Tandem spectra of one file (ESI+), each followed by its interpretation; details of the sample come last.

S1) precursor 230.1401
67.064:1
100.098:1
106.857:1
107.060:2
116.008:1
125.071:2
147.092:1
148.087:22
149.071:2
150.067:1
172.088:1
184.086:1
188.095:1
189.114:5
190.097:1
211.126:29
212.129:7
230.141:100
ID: Composition C12H16N5+; not identified further. This scan alone may not settle the call. Eluted at 11.8 min.

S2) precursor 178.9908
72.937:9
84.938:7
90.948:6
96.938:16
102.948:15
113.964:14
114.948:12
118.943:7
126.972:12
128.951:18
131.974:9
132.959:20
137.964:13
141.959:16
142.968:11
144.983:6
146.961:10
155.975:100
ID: Reads as inorganic or metal-containing ion. Confidence 0.80. Eluted at 11.8 min.

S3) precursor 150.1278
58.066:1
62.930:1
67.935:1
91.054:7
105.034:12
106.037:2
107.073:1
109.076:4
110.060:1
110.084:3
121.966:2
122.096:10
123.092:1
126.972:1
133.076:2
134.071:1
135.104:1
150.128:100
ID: Tentative composition C10H16N+. Eluted at 11.8 min.

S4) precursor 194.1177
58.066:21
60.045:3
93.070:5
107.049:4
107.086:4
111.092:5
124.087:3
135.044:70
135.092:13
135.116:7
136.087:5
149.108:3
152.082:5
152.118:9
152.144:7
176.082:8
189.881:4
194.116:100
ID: Losses from the precursor: C3H9N to 135.044. By mass alone: 152.118 C8H14N3+, 152.082 C7H10N3O+, 136.087 C7H10N3+, 135.116 C10H15+, 135.092 C8H11N2+, 107.086 C8H11+, 107.049 C7H7O+, 93.070 C7H9+, 58.066 C3H8N+. Formula candidates: C11H16NO2+, score 0.41. Eluted at 11.8 min.

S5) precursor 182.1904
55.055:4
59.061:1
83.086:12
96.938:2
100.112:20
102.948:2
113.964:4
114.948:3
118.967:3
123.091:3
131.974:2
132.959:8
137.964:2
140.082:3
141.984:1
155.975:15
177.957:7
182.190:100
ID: Composition C12H24N+; not identified further. Eluted at 11.8 min.

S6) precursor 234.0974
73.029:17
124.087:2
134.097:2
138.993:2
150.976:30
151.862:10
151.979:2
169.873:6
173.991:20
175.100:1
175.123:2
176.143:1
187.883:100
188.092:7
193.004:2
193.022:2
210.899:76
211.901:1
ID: Tentative composition C9H16NO6+. This spectrum alone may not be enough to confirm it. Much of the strong signal is not assigned to this ion. Eluted at 11.8 min.

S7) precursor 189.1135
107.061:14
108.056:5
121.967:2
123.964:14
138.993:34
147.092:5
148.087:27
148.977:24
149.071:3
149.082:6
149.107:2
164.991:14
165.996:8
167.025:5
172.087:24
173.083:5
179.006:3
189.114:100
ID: Tentative composition C10H13N4+. This scan alone may not settle the call. Eluted at 11.8 min.

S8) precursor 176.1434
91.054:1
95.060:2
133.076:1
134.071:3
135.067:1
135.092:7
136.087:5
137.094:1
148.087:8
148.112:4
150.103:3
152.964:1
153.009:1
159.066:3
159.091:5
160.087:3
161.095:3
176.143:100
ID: Tentative composition C12H18N+. Eluted at 11.8 min.

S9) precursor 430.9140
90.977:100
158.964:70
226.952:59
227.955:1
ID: Probably not a sample metabolite as such: salt cluster ion, C6H6O12Na7+. Confidence 0.84. Eluted at 11.8 min.

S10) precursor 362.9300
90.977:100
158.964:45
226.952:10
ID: Probably not a sample metabolite as such: salt cluster ion, C2H9O10SNa6+. Confidence 0.97. Eluted at 11.8 min.

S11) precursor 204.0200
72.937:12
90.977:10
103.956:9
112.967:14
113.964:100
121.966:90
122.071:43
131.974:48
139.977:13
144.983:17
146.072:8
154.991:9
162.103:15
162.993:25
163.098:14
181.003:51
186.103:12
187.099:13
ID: Reads as metal adduct ion. This scan alone may not settle the call. Confidence 0.68. Eluted at 11.8 min.

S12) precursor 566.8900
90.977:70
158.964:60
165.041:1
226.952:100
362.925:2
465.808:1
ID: Reads as inorganic or metal-containing ion. Confidence 0.80. Eluted at 11.8 min.

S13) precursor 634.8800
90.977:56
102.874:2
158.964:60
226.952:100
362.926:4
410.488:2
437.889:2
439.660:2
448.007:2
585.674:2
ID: Reads as inorganic or metal-containing ion. Confidence 0.80. Eluted at 11.8 min.

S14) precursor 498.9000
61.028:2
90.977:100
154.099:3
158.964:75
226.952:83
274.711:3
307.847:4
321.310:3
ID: Probably not a sample metabolite as such: salt cluster ion, C7H3O10F6Na6+. Confidence 0.96. Eluted at 11.8 min.

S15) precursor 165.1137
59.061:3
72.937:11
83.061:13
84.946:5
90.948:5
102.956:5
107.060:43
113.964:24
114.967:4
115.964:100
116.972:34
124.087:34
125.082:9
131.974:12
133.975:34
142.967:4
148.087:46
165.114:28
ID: Tentative composition C8H13N4+. Much of the strong signal is not assigned to this ion. Eluted at 11.8 min.

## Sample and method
Source: Homo sapiens
MS platform: Q Exactive
This injection: method: C18 RP-UHPLC Q Exactive positive; material: feces; swab type: S3; extract: 90% methanol
Study: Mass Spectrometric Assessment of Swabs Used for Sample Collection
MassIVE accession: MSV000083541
